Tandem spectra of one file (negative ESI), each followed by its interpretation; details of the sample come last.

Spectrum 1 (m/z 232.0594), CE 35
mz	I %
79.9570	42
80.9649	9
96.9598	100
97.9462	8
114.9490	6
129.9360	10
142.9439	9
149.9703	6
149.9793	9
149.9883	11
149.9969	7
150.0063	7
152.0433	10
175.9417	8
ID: Likely inorganic or metal-containing ion. Estimated probability 0.80. The spectrum may be mixed. tR 562 s.

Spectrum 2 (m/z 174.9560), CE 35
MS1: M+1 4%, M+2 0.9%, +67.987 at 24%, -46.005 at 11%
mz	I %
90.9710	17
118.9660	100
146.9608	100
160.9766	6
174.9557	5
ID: Probably not a sample metabolite as such: calcium adduct ion, CaC3H3O6-. Estimated probability 0.89. tR 563 s.

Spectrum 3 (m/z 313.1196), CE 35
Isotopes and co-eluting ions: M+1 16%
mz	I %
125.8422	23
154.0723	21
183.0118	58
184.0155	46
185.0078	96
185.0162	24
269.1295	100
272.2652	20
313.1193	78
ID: Losses from the precursor: CO2 to 269.1295. The ion is C17H17N2O4-. This scan alone may not settle the call. tR 563 s.

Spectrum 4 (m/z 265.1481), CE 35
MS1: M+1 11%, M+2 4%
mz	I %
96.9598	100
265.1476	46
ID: [M-H]- of C12H26O4S; probably Dodecyl sulfate, CCCCCCCCCCCCOS(=O)(=O)O or a near isomer. Likely class: Organic sulfuric acids and derivatives. Estimated probability 0.74. tR 563 s.
Structure candidates for C12H26O4S [M-H]-, most likely first: Dodecyl sulfate, CCCCCCCCCCCCOS(=O)(=O)O, p=0.74; not listed, p=0.26

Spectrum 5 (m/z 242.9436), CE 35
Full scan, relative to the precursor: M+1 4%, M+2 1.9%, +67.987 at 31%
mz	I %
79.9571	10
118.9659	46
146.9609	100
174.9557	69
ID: Likely inorganic or metal-containing ion. This scan alone may not settle the call. Estimated probability 0.78. tR 563 s.

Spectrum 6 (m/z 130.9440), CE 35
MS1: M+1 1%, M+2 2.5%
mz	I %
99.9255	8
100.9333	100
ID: Likely inorganic or metal-containing ion. Estimated probability 0.80. tR 564 s.

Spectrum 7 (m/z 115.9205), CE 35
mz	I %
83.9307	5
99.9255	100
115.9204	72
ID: Likely inorganic or metal-containing ion. This scan alone may not settle the call. Estimated probability 0.78. tR 564 s.

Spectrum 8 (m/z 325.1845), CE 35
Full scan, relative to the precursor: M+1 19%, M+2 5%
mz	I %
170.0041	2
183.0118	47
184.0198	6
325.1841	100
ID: [M-H]- of C18H30O3S; a weak lead is 4-dodecan-6-ylbenzenesulfonic acid, CCCCCCC(CCCCC)c1ccc(S(=O)(=O)O)cc1 or something close to it. Likely class: Benzene and substituted derivatives. Estimated probability 0.52. tR 564 s.
Structure candidates for C18H30O3S [M-H]-, most likely first: 4-dodecan-3-ylbenzenesulfonic acid, CCCCCCCCCC(CC)c1ccc(S(=O)(=O)O)cc1, p=0.30; 4-dodecan-2-ylbenzenesulfonic acid, CCCCCCCCCCC(C)c1ccc(S(=O)(=O)O)cc1, p=0.09; 4-dodecan-6-ylbenzenesulfonic acid, CCCCCCC(CCCCC)c1ccc(S(=O)(=O)O)cc1, p=0.03; 4-(4,6,8-trimethylnonan-3-yl)benzenesulfonic acid, CCC(c1ccc(S(=O)(=O)O)cc1)C(C)CC(C)CC(C)C, p=0.03; not listed, p=0.55

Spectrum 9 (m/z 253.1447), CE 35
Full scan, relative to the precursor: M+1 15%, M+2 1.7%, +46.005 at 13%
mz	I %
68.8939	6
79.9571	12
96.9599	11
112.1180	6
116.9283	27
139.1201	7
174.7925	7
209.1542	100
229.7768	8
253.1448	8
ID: Losses from the precursor: CO2 to 209.1542. The ion is C14H21O4-. This scan alone may not settle the call. Estimated probability 0.97. tR 564 s.

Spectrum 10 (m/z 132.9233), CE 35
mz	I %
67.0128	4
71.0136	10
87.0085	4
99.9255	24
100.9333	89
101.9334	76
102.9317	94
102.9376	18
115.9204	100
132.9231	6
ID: Likely inorganic or metal-containing ion. Estimated probability 0.80. tR 565 s.

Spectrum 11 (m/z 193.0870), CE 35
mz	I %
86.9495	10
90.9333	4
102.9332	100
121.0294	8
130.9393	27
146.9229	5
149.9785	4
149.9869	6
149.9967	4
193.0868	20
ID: Best ion formula, uncertain: C11H13O3-. Some main peaks are unassigned, so the spectrum may be mixed. The spectrum may be mixed. tR 565 s.

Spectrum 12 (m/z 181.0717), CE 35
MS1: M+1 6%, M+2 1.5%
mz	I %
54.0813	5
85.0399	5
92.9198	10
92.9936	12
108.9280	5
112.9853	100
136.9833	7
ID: Best ion formula, uncertain: C6H13O6-. Some main peaks are unassigned, so the spectrum may be mixed. tR 566 s.

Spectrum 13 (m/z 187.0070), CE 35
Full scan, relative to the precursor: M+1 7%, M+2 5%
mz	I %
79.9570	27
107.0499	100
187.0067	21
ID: Losses from the precursor: SO3 to 107.0499. Likely p-Cresol sulfate, Cc1ccc(OS(=O)(=O)O)cc1 (C7H8O4S, [M-H]-). Estimated probability 0.74. tR 566 s.
Structure candidates for C7H8O4S [M-H]-, most likely first: p-Cresol sulfate, Cc1ccc(OS(=O)(=O)O)cc1, p=0.74; o-cresol sulfate, Cc1ccccc1OS(=O)(=O)O, p=0.05; not listed, p=0.21

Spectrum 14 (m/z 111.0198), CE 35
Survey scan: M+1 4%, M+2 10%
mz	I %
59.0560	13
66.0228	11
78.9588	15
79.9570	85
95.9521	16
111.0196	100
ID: Likely inorganic or metal-containing ion. Estimated probability 0.65. tR 566 s.

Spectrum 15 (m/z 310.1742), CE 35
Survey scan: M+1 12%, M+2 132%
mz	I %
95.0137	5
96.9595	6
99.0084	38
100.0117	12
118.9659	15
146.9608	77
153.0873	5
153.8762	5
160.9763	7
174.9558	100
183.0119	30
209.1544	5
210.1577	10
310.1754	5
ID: The ion is C17H25O5-. What was isolated is the M+1 isotope of that ion. tR 567 s.

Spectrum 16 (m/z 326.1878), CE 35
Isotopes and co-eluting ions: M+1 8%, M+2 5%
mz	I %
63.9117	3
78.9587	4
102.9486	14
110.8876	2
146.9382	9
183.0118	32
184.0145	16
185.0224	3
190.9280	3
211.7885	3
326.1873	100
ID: The ion is C18H29O3S-. What was isolated is the M+1 isotope of that ion. tR 567 s.

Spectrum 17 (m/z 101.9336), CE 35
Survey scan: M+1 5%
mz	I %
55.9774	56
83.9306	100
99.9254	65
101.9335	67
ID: Likely inorganic or metal-containing ion. This scan alone may not settle the call. Estimated probability 0.78. tR 567 s.

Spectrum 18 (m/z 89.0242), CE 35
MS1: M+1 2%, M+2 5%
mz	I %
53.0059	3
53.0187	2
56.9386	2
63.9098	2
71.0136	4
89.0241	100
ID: Losses from the precursor: H2O to 71.0136. Best ion formula, uncertain: C3H5O3-. tR 568 s.

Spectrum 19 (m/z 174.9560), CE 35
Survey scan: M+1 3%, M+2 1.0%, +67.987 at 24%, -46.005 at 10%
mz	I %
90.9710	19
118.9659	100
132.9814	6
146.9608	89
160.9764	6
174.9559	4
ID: Probably not a sample metabolite as such: calcium adduct ion, CaC3H3O6-. Estimated probability 0.89. tR 568 s.

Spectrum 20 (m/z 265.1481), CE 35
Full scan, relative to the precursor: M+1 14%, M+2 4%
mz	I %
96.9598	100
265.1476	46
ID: [M-H]- of C12H26O4S; probably Dodecyl sulfate, CCCCCCCCCCCCOS(=O)(=O)O or a near isomer. Estimated probability 0.73. tR 569 s.
Structure candidates for C12H26O4S [M-H]-, most likely first: Dodecyl sulfate, CCCCCCCCCCCCOS(=O)(=O)O, p=0.73; not listed, p=0.27

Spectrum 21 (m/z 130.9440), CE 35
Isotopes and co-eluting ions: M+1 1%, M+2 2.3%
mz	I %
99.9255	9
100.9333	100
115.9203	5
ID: Likely inorganic or metal-containing ion. Estimated probability 0.80. tR 569 s.

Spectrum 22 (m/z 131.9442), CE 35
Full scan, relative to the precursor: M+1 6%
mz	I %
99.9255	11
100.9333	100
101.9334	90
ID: Likely inorganic or metal-containing ion. Estimated probability 0.80. tR 570 s.

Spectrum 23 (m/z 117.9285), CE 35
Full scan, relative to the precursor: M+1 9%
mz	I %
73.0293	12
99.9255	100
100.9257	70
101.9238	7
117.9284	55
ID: Likely inorganic or metal-containing ion. Estimated probability 0.80. tR 570 s.

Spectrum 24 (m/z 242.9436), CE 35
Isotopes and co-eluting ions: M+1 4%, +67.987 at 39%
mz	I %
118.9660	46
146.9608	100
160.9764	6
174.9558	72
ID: Likely inorganic or metal-containing ion. This scan alone may not settle the call. Estimated probability 0.78. tR 570 s.

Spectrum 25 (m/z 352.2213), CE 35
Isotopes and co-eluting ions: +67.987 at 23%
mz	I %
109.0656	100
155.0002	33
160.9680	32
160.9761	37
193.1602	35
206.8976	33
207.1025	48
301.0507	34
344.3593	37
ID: Best ion formula, uncertain: C20H31O5-. What was isolated is the M+1 isotope of that ion. tR 570 s.

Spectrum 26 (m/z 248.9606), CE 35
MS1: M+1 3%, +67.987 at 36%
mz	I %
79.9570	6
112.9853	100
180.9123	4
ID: Likely inorganic or metal-containing ion. Estimated probability 0.65. tR 570 s.

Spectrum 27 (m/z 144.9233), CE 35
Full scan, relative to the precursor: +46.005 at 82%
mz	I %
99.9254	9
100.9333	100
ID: Likely inorganic or metal-containing ion. Estimated probability 0.80. tR 570 s.

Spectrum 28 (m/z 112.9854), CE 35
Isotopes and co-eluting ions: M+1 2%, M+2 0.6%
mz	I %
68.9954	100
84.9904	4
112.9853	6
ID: Losses from the precursor: CO2 to 68.9954. Main product ions: 84.9904 CF3O-, 68.9954 CF3-. Likely Trifluoroacetic acid, O=C(O)C(F)(F)F (C2HF3O2, [M-H]-). Likely class: Carboxylic acids and derivatives. Estimated probability 0.81. tR 571 s.
Structure candidates for C2HF3O2 [M-H]-, most likely first: Trifluoroacetic acid, O=C(O)C(F)(F)F, p=0.81; not listed, p=0.19

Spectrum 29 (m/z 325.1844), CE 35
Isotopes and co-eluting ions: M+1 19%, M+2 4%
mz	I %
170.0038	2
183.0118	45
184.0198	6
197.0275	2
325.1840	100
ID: [M-H]- of C18H30O3S; a weak lead is 4-dodecan-6-ylbenzenesulfonic acid, CCCCCCC(CCCCC)c1ccc(S(=O)(=O)O)cc1 or something close to it. Estimated probability 0.52. tR 571 s.
Structure candidates for C18H30O3S [M-H]-, most likely first: 4-dodecan-3-ylbenzenesulfonic acid, CCCCCCCCCC(CC)c1ccc(S(=O)(=O)O)cc1, p=0.30; 4-dodecan-2-ylbenzenesulfonic acid, CCCCCCCCCCC(C)c1ccc(S(=O)(=O)O)cc1, p=0.09; 4-dodecan-6-ylbenzenesulfonic acid, CCCCCCC(CCCCC)c1ccc(S(=O)(=O)O)cc1, p=0.03; 4-(4,6,8-trimethylnonan-3-yl)benzenesulfonic acid, CCC(c1ccc(S(=O)(=O)O)cc1)C(C)CC(C)CC(C)C, p=0.03; not listed, p=0.55

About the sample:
Organism: Homo sapiens
Acquired on: Thermo Fusion Tribrid Orbitrap
Preparation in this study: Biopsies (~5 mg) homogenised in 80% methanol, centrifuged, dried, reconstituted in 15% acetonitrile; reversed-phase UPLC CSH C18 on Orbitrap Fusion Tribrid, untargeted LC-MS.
Material: colon biopsy
Clinical group: ulcerative colitis
Treatment: before FMT-AID
This injection: factor: Pre-FMT; sample source: Biopsy
Project: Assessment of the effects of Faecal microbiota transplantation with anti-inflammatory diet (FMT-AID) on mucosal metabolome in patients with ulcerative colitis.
